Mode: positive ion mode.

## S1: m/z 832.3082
{69.0340, 2} {85.0288, 18}(C4H5O2+) {97.0286, 5}(C5H5O2+) {103.0544, 6}(C8H7+) {120.0808, 100}(C8H10N+)
{121.0842, 7} {127.0389, 5}(C6H7O3+) {131.0490, 3} {145.0493, 13}(C6H9O4+) {163.0597, 5}(C6H11O5+)
{166.0860, 48}(C9H12NO2+) {167.0894, 4} {325.1120, 10}(C12H21O10+)
Interpretation: Ion formula probably C33H54NO23+. Retention 0.6 min.

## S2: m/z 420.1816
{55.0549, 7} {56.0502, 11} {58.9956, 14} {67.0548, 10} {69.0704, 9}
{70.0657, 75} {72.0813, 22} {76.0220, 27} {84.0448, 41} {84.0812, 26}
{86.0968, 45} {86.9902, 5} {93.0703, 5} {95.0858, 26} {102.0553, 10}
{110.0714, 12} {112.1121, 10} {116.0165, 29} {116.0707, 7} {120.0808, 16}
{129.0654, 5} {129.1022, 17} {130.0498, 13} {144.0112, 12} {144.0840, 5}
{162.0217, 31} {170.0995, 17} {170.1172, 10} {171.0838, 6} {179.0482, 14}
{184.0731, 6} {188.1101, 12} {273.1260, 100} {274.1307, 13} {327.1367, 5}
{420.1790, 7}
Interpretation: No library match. Formula: undetermined. Fragments with one fitting formula: 130.0498 C5H8NO3+, 129.0654 C5H9N2O2+, 120.0808 C8H10N+, 116.0707 C5H10NO2+, 112.1121 C7H14N+, 102.0553 C4H8NO2+, 95.0858 C7H11+, 86.0968 C5H12N+, 84.0812 C5H10N+, 84.0448 C4H6NO+, 72.0813 C4H10N+, 70.0657 C4H8N+, 69.0704 C5H9+, 67.0548 C5H7+, 56.0502 C3H6N+, 55.0549 C4H7+. Possible markers: 120.0808 (phenylalanine immonium), 84.0812 (lysine or pipecolate immonium), 84.0448 (glutamate or glutamine fragment). Retention 2.3 min.

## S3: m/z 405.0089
{60.0451, 4} {69.0342, 4}(C4H5O+) {70.0657, 28}(C4H8N+) {72.0813, 19}(C4H10N+) {76.0219, 7}
{84.0447, 11}(C4H6NO+) {84.0812, 17}(C5H10N+) {85.0289, 4}(C4H5O2+) {86.0968, 12}(C5H12N+) {97.0287, 100}(C5H5O2+)
{97.0650, 6}(C6H9O+) {98.0322, 4} {110.0715, 5} {112.0507, 6} {113.0347, 6}(C4H5N2O2+ from *n1ccc(=O)[nH]c1=O)
{118.0860, 3} {120.0808, 24}(C8H10N+) {129.1021, 8}(C6H13N2O+) {130.0501, 4}(C5H8NO3+) {136.0614, 8}(C4H10NO4+)
{162.0213, 2} {164.0014, 5} {166.0858, 9}(C9H12NO2+) {175.1192, 2} {179.0473, 6}(C6H12O4P+)
{182.9765, 2} {266.9973, 3} {317.0925, 7} {403.2296, 9}
Interpretation: Likely Uridine 5'-diphosphate, O=c1ccn(C2OC(COP(=O)(O)OP(=O)(O)O)C(O)C2O)c(=O)[nH]1 (C9H14N2O12P2, [M+H]+). Class: Pyrimidine nucleotides. Retention 0.6 min.
Structure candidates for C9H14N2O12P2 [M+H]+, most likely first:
  Uridine 5'-diphosphate, O=c1ccn(C2OC(COP(=O)(O)OP(=O)(O)O)C(O)C2O)c(=O)[nH]1 72%
  other 28%

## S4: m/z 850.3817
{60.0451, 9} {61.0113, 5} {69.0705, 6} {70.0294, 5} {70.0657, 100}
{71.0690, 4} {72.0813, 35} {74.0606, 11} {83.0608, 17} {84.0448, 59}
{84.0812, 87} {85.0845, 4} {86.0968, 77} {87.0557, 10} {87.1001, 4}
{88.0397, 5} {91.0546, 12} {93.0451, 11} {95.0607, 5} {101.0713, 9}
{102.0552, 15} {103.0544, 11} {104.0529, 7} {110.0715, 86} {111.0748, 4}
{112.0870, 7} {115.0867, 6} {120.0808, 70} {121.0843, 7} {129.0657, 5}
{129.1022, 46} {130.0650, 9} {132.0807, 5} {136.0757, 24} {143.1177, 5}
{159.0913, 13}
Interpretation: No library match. Formula: undetermined. Fragments with one fitting formula: 159.0913 C10H11N2+, 132.0807 C9H10N+, 130.0650 C9H8N+, 120.0808 C8H10N+, 115.0867 C5H11N2O+, 103.0544 C8H7+, 102.0552 C4H8NO2+, 101.0713 C4H9N2O+, 95.0607 C5H7N2+, 93.0451 C5H5N2+, 91.0546 C7H7+, 88.0397 C3H6NO2+, 87.0557 C3H7N2O+, 86.0968 C5H12N+, 84.0812 C5H10N+, 84.0448 C4H6NO+, 83.0608 C4H7N2+, 74.0606 C3H8NO+, 72.0813 C4H10N+, 70.0657 C4H8N+, 70.0294 C3H4NO+, 69.0705 C5H9+, 60.0451 C2H6NO+. Possible markers: 120.0808 (phenylalanine immonium), 86.0968 (leucine or isoleucine immonium), 84.0812 (lysine or pipecolate immonium). Retention 2.4 min.

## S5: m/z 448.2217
{56.0502, 29}(C3H6N+) {60.0450, 9}(C2H6NO+) {61.0114, 18}(C2H5S+) {67.0549, 9}(C5H7+) {69.0340, 8}(C4H5O+)
{70.0657, 73}(C4H8N+) {70.9995, 15} {72.0814, 17}(C4H10N+) {76.0219, 27}(C2H6NS+) {81.0341, 17}(C5H5O+)
{83.0608, 15}(C4H7N2+) {84.0448, 94}(C4H6NO+) {84.0812, 81}(C5H10N+) {85.0288, 14}(C4H5O2+) {86.0967, 27}(C5H12N+)
{95.0495, 20}(C6H7O+) {97.0285, 52}(C5H5O2+) {101.0713, 47}(C4H9N2O+) {104.0530, 43}(C4H10NS+) {106.0501, 20}(C3H8NO3+)
{110.0713, 16}(C5H8N3+) {112.0506, 88}(C4H6N3O+) {120.0805, 30}(C8H10N+) {126.0221, 33}(C2H8NO3S+) {129.1021, 70}(C6H13N2O+)
{130.0499, 14}(C5H8NO3+) {130.0861, 14}(C6H12NO2+) {136.0616, 27} {146.0628, 22}(C6H12NOS+) {147.1126, 23}(C6H15N2O2+)
{152.0566, 70} {153.0401, 17} {162.0219, 15}(C5H8NO3S+) {179.0484, 25} {258.1436, 16}
{448.2216, 100}(precursor)
Interpretation: Likely formula C18H33N5O6S ([M+H]+, ion C18H34N5O6S+). Class: Polypeptides. Retention 0.7 min.
Structure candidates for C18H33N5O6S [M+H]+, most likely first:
  CSCCC(NC(C)=O)C(=O)NC(CCC(N)=O)C(=O)NC(CCCCN)C(=O)O (in silico) 19%
  other 81%

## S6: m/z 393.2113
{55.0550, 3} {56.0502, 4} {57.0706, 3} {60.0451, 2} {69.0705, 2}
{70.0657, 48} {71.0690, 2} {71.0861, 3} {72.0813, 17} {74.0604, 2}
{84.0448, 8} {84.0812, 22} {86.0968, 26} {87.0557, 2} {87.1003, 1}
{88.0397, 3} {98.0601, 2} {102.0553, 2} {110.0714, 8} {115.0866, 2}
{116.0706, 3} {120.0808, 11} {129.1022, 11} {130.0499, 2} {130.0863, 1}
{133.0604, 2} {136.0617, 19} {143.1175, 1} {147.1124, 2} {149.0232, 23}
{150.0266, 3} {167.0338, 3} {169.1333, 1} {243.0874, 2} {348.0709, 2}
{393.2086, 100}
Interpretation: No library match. Formula: undetermined. Fragments with one fitting formula: 120.0808 C8H10N+, 116.0706 C5H10NO2+, 88.0397 C3H6NO2+, 86.0968 C5H12N+, 84.0812 C5H10N+, 84.0448 C4H6NO+, 72.0813 C4H10N+, 71.0861 C5H11+, 70.0657 C4H8N+, 57.0706 C4H9+, 56.0502 C3H6N+, 55.0550 C4H7+. Possible markers: 120.0808 (phenylalanine immonium), 86.0968 (leucine or isoleucine immonium), 84.0812 (lysine or pipecolate immonium). Retention 2.2 min.

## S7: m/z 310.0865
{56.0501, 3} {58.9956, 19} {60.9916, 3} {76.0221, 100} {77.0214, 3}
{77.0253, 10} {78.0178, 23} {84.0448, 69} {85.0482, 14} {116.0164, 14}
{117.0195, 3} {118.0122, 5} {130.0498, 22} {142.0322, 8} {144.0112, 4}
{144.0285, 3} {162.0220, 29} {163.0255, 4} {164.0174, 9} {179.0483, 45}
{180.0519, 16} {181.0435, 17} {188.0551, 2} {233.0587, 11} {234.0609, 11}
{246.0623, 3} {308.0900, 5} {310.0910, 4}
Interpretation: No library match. Formula: undetermined. Neutral losses: C5H7NO3 to 181.0435. Fragments with one fitting formula: 130.0498 C5H8NO3+, 84.0448 C4H6NO+. Possible markers: 84.0448 (glutamate or glutamine fragment). Retention 0.4 min.

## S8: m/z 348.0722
{56.0502, 2} {60.0450, 2} {70.0657, 28}(C4H8N+) {72.0813, 8}(C4H10N+) {84.0448, 5}(C4H6NO+)
{84.0812, 10}(C5H10N+) {85.0288, 4} {86.0968, 13}(C5H12N+) {97.0287, 7}(C5H5O2+) {110.0714, 6}(C5H8N3+)
{120.0808, 5}(C8H10N+) {123.1169, 2} {129.1022, 7}(C6H13N2O+) {136.0617, 100}(C5H6N5+) {137.0660, 4}
{348.0696, 8}(precursor)
Interpretation: Tentatively adenosine 5'-monophosphate, Nc1ncnc2c1ncn2C1OC(COP(=O)(O)O)C(O)C1O (C10H14N5O7P, [M+H]+). Class: Purine nucleotides. Retention 2.2 min.
Structure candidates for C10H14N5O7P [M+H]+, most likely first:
  adenosine 5'-monophosphate, Nc1ncnc2c1ncn2C1OC(COP(=O)(O)O)C(O)C1O 65%
  2'-Adenylic acid, Nc1ncnc2c1ncn2C1OC(CO)C(O)C1OP(=O)(O)O 3%
  other 32%

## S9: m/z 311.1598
{55.0550, 12}(C4H7+) {56.9653, 9} {57.0704, 21}(C4H9+) {60.0451, 12}(C2H6NO+) {67.0549, 18}(C5H7+)
{69.0705, 16}(C5H9+) {70.0657, 40}(C4H8N+) {71.0861, 10}(C5H11+) {72.0811, 17}(C4H10N+) {78.0180, 5}(CH4NO3+)
{81.0706, 17}(C6H9+) {83.0861, 9}(C6H11+) {84.0447, 18}(C4H6NO+) {84.0812, 72}(C5H10N+) {84.9601, 5}
{85.0651, 5}(C5H9O+) {85.0844, 4} {86.0969, 21}(C5H12N+) {91.0546, 74}(C7H7+) {93.0704, 9}(C7H9+)
{95.0861, 20}(C7H11+) {97.1016, 4}(C7H13+) {109.1013, 12}(C8H13+) {110.0714, 9} {120.0809, 9}(C8H10N+)
{125.0473, 5} {126.0914, 4}(C7H12NO+) {129.1021, 6}(C6H13N2O+) {130.0863, 17}(C6H12NO2+) {136.0615, 5}(C4H10NO4+)
{140.0704, 38}(C7H10NO2+) {149.0230, 25}(C8H5O3+) {269.1492, 4}(C13H21N2O4+) {288.9277, 10} {309.1292, 16}
{311.1595, 100}(precursor)
Interpretation: Ion formula probably C15H23N2O5+. This spectrum alone may not be enough to confirm it. Retention 1.9 min.

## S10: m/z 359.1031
{57.0705, 4} {61.0113, 5}(C2H5S+) {61.0290, 4} {69.0340, 8}(C4H5O+) {70.0656, 18}(C4H8N+)
{72.0449, 19}(C3H6NO+) {72.0812, 7}(C4H10N+) {81.0340, 7}(C5H5O+) {84.0447, 5}(C4H6NO+) {84.0812, 15}(C5H10N+)
{85.0288, 53}(C4H5O2+) {86.0968, 13}(C5H12N+) {88.0219, 19}(C3H6NS+) {97.0287, 11}(C5H5O2+) {99.0555, 8}(C4H7N2O+)
{104.1071, 10}(C5H14NO+) {109.0286, 4}(C6H5O2+) {114.0372, 5}(C5H8NS+) {116.0708, 4} {120.0808, 14}(C8H10N+)
{124.0756, 6}(C7H10NO+) {127.0389, 14}(C6H7O3+) {129.1021, 11}(C6H13N2O+) {130.0863, 5}(C6H12NO2+) {132.0476, 16}(C5H10NOS+)
{136.0615, 4}(C4H10NO4+) {142.0860, 14}(C7H12NO2+) {145.0493, 26}(C6H9O4+) {159.0582, 8}(C6H11N2OS+) {163.0598, 8}
{166.0858, 7}(C9H12NO2+) {184.0964, 7}(C9H14NO3+) {243.1148, 5} {261.1259, 100}(C11H21N2O3S+) {262.1291, 12}
{359.1027, 5}(precursor)
Interpretation: Tentatively Phosphopantetheine, CC(C)(COP(=O)(O)O)C(O)C(=O)NCCC(=O)NCCS (C11H23N2O7PS, [M+H]+). Class: Organic phosphoric acids and derivatives. Retention 0.6 min.
Structure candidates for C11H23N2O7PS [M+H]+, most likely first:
  Phosphopantetheine, CC(C)(COP(=O)(O)O)C(O)C(=O)NCCC(=O)NCCS 66%
  4'-Phosphopantetheine, CC(C)(COO[PH](=O)O)C(O)C(=O)NCCC(=O)NCCS 5%
  other 29%

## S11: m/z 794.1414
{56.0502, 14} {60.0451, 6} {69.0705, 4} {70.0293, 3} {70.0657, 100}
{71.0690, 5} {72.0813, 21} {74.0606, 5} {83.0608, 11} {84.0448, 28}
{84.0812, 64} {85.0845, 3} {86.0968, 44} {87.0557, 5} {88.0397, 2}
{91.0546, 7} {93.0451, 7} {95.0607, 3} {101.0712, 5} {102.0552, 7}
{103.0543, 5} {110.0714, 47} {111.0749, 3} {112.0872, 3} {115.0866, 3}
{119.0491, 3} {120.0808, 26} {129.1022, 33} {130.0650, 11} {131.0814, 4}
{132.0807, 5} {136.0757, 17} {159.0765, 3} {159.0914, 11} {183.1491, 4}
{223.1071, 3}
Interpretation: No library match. Formula: undetermined. Fragments with one fitting formula: 159.0914 C10H11N2+, 130.0650 C9H8N+, 120.0808 C8H10N+, 102.0552 C4H8NO2+, 93.0451 C5H5N2+, 91.0546 C7H7+, 87.0557 C3H7N2O+, 86.0968 C5H12N+, 84.0812 C5H10N+, 84.0448 C4H6NO+, 83.0608 C4H7N2+, 74.0606 C3H8NO+, 72.0813 C4H10N+, 70.0657 C4H8N+, 60.0451 C2H6NO+, 56.0502 C3H6N+. Possible markers: 120.0808 (phenylalanine immonium), 86.0968 (leucine or isoleucine immonium), 84.0812 (lysine or pipecolate immonium). Retention 2.5 min.

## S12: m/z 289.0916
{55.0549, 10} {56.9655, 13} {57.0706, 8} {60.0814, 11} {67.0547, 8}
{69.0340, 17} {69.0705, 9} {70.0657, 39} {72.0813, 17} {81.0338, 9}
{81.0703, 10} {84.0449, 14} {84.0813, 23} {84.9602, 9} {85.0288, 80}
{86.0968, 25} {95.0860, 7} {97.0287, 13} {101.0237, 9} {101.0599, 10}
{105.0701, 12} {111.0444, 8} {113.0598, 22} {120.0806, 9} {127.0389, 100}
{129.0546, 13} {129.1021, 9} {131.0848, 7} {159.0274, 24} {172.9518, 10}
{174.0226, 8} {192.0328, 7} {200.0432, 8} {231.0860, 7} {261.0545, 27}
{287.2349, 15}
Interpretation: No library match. Formula: undetermined. Neutral losses: C6H10O5 to 127.0389, C6H8O6 to 113.0598. Fragments with one fitting formula: 120.0806 C8H10N+, 111.0444 C6H7O2+, 101.0237 C4H5O3+, 97.0287 C5H5O2+, 95.0860 C7H11+, 86.0968 C5H12N+, 85.0288 C4H5O2+, 84.0813 C5H10N+, 84.0449 C4H6NO+, 81.0703 C6H9+, 81.0338 C5H5O+, 72.0813 C4H10N+, 70.0657 C4H8N+, 69.0705 C5H9+, 69.0340 C4H5O+, 67.0547 C5H7+, 60.0814 C3H10N+, 57.0706 C4H9+, 55.0549 C4H7+. Possible markers: 86.0968 (leucine or isoleucine immonium), 85.0288 (the acylcarnitine marker), 84.0813 (lysine or pipecolate immonium). Retention 1.0 min.

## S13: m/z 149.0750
{55.0185, 11}(C3H3O+) {56.0502, 90}(C3H6N+) {56.9654, 11} {61.0113, 90}(C2H5S+) {65.0392, 20}(C5H5+)
{72.0449, 45}(C3H6NO+) {74.0605, 13}(C3H8NO+) {78.0377, 80}(C2H8NS+) {79.0547, 14} {81.0703, 11}
{84.0448, 100}(C4H6NO+) {84.0812, 37}(C5H10N+) {91.0545, 27} {93.0701, 14} {94.0653, 11}
{95.0494, 11} {100.0248, 16} {102.0374, 91}(C4H8NS+) {102.0553, 45} {103.0542, 13}
{104.0531, 79}(C4H10NS+) {105.0337, 14} {105.0701, 34} {105.9630, 18} {119.0494, 11}
{120.0442, 22} {120.0809, 17} {121.0285, 39} {123.9645, 10} {128.0187, 23}
{130.0498, 24} {130.0861, 13} {131.0635, 22}(C5H11N2S+) {132.0477, 43}(C5H10NOS+) {133.0317, 51}
{149.0736, 44}(precursor)
Interpretation: Ion formula probably C5H13N2OS+. This spectrum alone may not be enough to confirm it. Retention 2.1 min.
Structure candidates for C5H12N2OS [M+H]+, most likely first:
  3-amino-N-(2-sulfanylethyl)propanamide, NCCC(=O)NCCS 55%
  other 45%

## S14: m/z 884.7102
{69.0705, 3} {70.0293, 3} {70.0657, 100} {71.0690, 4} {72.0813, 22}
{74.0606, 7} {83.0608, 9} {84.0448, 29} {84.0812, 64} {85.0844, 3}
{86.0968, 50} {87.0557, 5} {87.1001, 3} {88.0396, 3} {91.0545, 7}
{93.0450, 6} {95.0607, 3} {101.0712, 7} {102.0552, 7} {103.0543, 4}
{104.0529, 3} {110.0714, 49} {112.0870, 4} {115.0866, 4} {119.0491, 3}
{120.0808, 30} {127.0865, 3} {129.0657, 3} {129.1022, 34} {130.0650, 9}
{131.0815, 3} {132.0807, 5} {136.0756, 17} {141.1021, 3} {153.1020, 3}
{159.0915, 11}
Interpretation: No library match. Formula: undetermined. Fragments with one fitting formula: 159.0915 C10H11N2+, 132.0807 C9H10N+, 130.0650 C9H8N+, 120.0808 C8H10N+, 102.0552 C4H8NO2+, 101.0712 C4H9N2O+, 93.0450 C5H5N2+, 91.0545 C7H7+, 87.0557 C3H7N2O+, 86.0968 C5H12N+, 84.0812 C5H10N+, 84.0448 C4H6NO+, 83.0608 C4H7N2+, 74.0606 C3H8NO+, 72.0813 C4H10N+, 70.0657 C4H8N+. Possible markers: 120.0808 (phenylalanine immonium), 86.0968 (leucine or isoleucine immonium), 84.0812 (lysine or pipecolate immonium). Retention 2.5 min.

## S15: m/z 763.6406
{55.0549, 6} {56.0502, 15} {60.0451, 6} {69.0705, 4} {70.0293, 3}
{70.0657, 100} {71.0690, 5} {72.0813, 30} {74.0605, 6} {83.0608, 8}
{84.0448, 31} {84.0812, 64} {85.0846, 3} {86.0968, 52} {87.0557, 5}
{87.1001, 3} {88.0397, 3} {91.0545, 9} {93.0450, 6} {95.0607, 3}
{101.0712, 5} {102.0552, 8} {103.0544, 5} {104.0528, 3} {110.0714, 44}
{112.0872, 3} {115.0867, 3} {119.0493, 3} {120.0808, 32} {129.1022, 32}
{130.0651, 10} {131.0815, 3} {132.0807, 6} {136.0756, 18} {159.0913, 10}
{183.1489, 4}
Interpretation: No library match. Formula: undetermined. Fragments with one fitting formula: 159.0913 C10H11N2+, 132.0807 C9H10N+, 130.0651 C9H8N+, 120.0808 C8H10N+, 102.0552 C4H8NO2+, 101.0712 C4H9N2O+, 93.0450 C5H5N2+, 91.0545 C7H7+, 86.0968 C5H12N+, 84.0812 C5H10N+, 84.0448 C4H6NO+, 83.0608 C4H7N2+, 74.0605 C3H8NO+, 72.0813 C4H10N+, 70.0657 C4H8N+, 60.0451 C2H6NO+, 56.0502 C3H6N+, 55.0549 C4H7+. Possible markers: 120.0808 (phenylalanine immonium), 86.0968 (leucine or isoleucine immonium), 84.0812 (lysine or pipecolate immonium). Retention 2.5 min.

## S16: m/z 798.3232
{61.0290, 3} {69.0341, 6}(C4H5O+) {81.0339, 3} {85.0288, 51}(C4H5O2+) {86.0968, 100}(C5H12N+)
{87.1000, 4} {91.0392, 2} {97.0286, 12}(C5H5O2+) {99.0444, 2} {109.0285, 5}(C6H5O2+)
{127.0389, 16}(C6H7O3+) {132.1018, 64}(C6H14NO2+) {133.1053, 3} {145.0493, 33}(C6H9O4+) {163.0599, 12}(C6H11O5+)
{184.0731, 2} {289.0909, 3} {325.1121, 26}(C12H21O10+) {326.1150, 3}
Interpretation: Ion formula probably C30H56NO23+. Retention 0.5 min.

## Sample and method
Species: Mus musculus
Mass spectrometer: Q Exactive Plus
Run details: strain: C3H/HeJ; method: C8 column, positive mode, Q Exactive Plus; material: liver; treatment: uninfected, no treatment; health: healthy; time: 17 days after infection
Data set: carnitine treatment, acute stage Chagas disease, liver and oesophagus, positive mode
